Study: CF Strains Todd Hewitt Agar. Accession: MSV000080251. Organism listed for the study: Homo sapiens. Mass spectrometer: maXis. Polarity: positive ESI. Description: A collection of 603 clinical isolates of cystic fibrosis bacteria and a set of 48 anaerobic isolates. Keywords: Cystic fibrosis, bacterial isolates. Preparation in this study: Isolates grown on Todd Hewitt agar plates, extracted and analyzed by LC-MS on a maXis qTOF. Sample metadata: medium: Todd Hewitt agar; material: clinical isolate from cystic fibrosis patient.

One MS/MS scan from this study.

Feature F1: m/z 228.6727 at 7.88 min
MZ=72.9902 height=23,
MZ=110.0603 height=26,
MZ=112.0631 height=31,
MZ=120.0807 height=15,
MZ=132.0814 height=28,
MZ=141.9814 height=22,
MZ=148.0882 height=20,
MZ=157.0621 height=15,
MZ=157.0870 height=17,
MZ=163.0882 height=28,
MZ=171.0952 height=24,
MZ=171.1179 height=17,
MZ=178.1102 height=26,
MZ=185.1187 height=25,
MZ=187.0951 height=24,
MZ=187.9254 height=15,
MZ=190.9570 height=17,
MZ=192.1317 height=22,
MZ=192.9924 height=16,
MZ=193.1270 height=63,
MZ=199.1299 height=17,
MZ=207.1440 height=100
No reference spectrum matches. Formula: undetermined.
